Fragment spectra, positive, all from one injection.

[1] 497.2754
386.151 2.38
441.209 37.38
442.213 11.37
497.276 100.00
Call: Ion formula probably C26H34N8NaO+. This scan alone may not settle the call. tR 5.6 min.

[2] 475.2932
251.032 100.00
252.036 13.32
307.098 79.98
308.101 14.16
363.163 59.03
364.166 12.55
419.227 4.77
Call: Ion formula probably C26H35N8O+. This ion alone may not settle the call. Some main peaks are unassigned, so the spectrum may be mixed. tR 5.6 min.

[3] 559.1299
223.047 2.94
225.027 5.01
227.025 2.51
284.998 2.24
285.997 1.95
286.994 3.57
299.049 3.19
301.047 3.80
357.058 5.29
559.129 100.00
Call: Ion formula probably C26H25ClN6NaO3S+. This scan alone may not settle the call. tR 6.2 min.
Peak assignments: 223.047: C6H9ClN6Na+ | 285.997: C9H4ClN6NaO2+• | 286.994: C10H5ClN4NaO3+ | 559.129: C26H25ClN6NaO3S+ precursor
Ranked candidates for C26H25ClN6O3S [M+Na]+: N#CCCN(C1CCCC1)S(=O)(=O)c1ccc(Nc2ncc3c(n2)-c2ccc(Cl)cc2NC(=O)C3)cc1 0.08 | [C-]#[N+]CCN(C1CCCC1)S(=O)(=O)c1ccc(Nc2ncc3c(n2)-c2ccc(Cl)cc2NC(=O)C3)cc1 0.03 | not listed 0.89

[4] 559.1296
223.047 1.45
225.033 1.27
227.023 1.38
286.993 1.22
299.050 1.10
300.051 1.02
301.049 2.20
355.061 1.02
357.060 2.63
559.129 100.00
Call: Ion formula probably C26H25ClN6NaO3S+. This scan alone may not settle the call. tR 6.1 min.
Ranked candidates for C26H25ClN6O3S [M+Na]+: N#CCCN(C1CCCC1)S(=O)(=O)c1ccc(Nc2ncc3c(n2)-c2ccc(Cl)cc2NC(=O)C3)cc1 0.08 | [C-]#[N+]CCN(C1CCCC1)S(=O)(=O)c1ccc(Nc2ncc3c(n2)-c2ccc(Cl)cc2NC(=O)C3)cc1 0.03 | not listed 0.89

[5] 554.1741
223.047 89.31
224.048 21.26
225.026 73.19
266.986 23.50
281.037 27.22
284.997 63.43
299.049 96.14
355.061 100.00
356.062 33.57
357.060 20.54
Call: Ion formula probably C26H29ClN7O3S+. This ion alone may not settle the call. tR 6.2 min.
Peak assignments: 225.026: C10H10ClN2S+ | 355.061: C15H11N6O3S+

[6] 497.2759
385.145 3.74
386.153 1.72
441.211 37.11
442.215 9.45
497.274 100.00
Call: Ion formula probably C26H34N8NaO+. This scan alone may not settle the call. tR 5.7 min.
Peak assignments: 441.211: C22H26N8NaO+ | 497.274: C26H34N8NaO+ precursor

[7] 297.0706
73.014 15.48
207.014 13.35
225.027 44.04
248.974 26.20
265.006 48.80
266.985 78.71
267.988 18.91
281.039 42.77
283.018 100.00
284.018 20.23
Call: Likely metal adduct ion. tR 5.8 min.

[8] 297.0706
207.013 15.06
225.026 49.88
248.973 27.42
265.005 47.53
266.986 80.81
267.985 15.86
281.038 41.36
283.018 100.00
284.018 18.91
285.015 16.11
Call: Likely metal adduct ion. tR 5.3 min.

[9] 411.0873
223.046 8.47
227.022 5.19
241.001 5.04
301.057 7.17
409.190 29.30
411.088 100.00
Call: Likely inorganic or metal-containing ion. This scan alone may not settle the call. tR 5.3 min.

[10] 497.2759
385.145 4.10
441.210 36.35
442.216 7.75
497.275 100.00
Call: Ion formula probably C26H34N8NaO+. This scan alone may not settle the call. tR 5.7 min.

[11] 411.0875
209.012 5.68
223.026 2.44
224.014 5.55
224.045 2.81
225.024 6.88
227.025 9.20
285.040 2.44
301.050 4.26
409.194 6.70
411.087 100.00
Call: Likely inorganic or metal-containing ion. This scan alone may not settle the call. tR 5.3 min.

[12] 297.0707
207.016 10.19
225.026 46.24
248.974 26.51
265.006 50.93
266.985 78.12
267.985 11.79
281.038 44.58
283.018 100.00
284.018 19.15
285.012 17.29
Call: Likely metal adduct ion. tR 5.7 min.

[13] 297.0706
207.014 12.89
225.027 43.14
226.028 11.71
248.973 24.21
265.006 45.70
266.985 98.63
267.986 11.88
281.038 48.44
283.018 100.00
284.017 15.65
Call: Likely metal adduct ion. tR 5.8 min.

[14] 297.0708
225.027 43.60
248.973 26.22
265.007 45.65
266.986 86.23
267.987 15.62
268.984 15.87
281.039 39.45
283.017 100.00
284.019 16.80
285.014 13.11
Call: Likely metal adduct ion. tR 4.8 min.

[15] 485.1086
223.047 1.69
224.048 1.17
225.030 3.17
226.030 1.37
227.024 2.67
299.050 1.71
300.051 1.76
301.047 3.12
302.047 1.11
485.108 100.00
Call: Likely siloxane background ion. This scan alone may not settle the call. tR 5.8 min.

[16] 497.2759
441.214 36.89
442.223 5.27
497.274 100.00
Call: Ion formula probably C26H34N8NaO+. This scan alone may not settle the call. tR 5.6 min.

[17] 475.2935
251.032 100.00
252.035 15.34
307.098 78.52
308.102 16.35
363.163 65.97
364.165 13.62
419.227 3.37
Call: Ion formula probably C26H35N8O+. This ion alone may not settle the call. Some main peaks are unassigned, so the spectrum may be mixed. tR 5.6 min.

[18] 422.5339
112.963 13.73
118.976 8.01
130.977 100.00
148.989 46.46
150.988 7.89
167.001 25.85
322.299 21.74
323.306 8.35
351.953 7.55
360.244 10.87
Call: Likely inorganic or metal-containing ion. tR 5.1 min.

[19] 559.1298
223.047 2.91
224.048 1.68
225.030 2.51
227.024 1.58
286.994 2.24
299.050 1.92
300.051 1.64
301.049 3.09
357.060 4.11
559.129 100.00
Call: Ion formula probably C26H25ClN6NaO3S+. This scan alone may not settle the call. tR 6.2 min.
Peak assignments: 286.994: C10H5ClN4NaO3+ | 559.129: C26H25ClN6NaO3S+ precursor
Ranked candidates for C26H25ClN6O3S [M+Na]+: N#CCCN(C1CCCC1)S(=O)(=O)c1ccc(Nc2ncc3c(n2)-c2ccc(Cl)cc2NC(=O)C3)cc1 0.08 | [C-]#[N+]CCN(C1CCCC1)S(=O)(=O)c1ccc(Nc2ncc3c(n2)-c2ccc(Cl)cc2NC(=O)C3)cc1 0.03 | not listed 0.89

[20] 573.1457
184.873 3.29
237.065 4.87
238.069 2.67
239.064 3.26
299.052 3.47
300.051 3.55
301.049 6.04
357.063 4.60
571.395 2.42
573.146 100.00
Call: No annotation. tR 6.7 min.

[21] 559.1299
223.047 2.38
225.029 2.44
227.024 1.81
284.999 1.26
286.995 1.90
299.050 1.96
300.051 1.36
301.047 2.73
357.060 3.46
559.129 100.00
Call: Ion formula probably C26H25ClN6NaO3S+. This scan alone may not settle the call. tR 6.2 min.
Peak assignments: 223.047: C6H9ClN6Na+ | 284.999: C13H6ClN4S+ | 559.129: C26H25ClN6NaO3S+ precursor
Ranked candidates for C26H25ClN6O3S [M+Na]+: N#CCCN(C1CCCC1)S(=O)(=O)c1ccc(Nc2ncc3c(n2)-c2ccc(Cl)cc2NC(=O)C3)cc1 0.08 | [C-]#[N+]CCN(C1CCCC1)S(=O)(=O)c1ccc(Nc2ncc3c(n2)-c2ccc(Cl)cc2NC(=O)C3)cc1 0.03 | not listed 0.89

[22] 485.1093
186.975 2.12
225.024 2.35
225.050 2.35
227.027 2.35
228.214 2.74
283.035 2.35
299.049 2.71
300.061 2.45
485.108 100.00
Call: Likely siloxane background ion. This scan alone may not settle the call. tR 5.8 min.

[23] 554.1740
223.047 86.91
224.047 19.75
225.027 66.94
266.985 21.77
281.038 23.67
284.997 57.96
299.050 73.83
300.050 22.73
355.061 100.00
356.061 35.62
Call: Ion formula probably C26H29ClN7O3S+. This ion alone may not settle the call. tR 6.2 min.
Peak assignments: 299.050: C14H16ClO3S+ | 355.061: C15H11N6O3S+

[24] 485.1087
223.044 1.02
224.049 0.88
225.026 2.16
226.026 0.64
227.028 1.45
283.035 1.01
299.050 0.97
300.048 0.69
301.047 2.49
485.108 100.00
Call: Likely siloxane background ion. This scan alone may not settle the call. tR 5.7 min.

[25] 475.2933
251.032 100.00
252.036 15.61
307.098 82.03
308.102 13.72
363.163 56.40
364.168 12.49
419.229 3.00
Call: Ion formula probably C26H35N8O+. This ion alone may not settle the call. Some main peaks are unassigned, so the spectrum may be mixed. tR 5.7 min.

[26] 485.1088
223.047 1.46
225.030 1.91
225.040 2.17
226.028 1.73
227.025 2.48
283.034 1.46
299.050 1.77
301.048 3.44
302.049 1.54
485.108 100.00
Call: Likely siloxane background ion. This scan alone may not settle the call. tR 5.7 min.

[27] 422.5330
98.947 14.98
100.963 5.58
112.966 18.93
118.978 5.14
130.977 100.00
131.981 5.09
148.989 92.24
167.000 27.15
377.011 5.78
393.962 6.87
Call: Likely inorganic or metal-containing ion. tR 4.6 min.

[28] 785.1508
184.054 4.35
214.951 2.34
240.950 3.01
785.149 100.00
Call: Ion formula probably C34H35Cl2N8O6S2+. tR 6.3 min.
Peak assignments: 184.054: C7H10N3OS+ | 214.951: C5H5Cl2O5+ | 785.149: C34H35Cl2N8O6S2+ precursor

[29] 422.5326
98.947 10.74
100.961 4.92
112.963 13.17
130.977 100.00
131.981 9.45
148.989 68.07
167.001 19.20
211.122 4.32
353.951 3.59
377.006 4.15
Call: Likely inorganic or metal-containing ion. tR 4.6 min.

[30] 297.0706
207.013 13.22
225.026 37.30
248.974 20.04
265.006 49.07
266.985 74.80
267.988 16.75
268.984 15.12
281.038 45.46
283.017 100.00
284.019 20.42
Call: Likely metal adduct ion. tR 5.3 min.

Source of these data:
Mass spectrometer: impact HD
Run type: pooled QC
Dataset: Human Skin Microbiome Isolates
Accession: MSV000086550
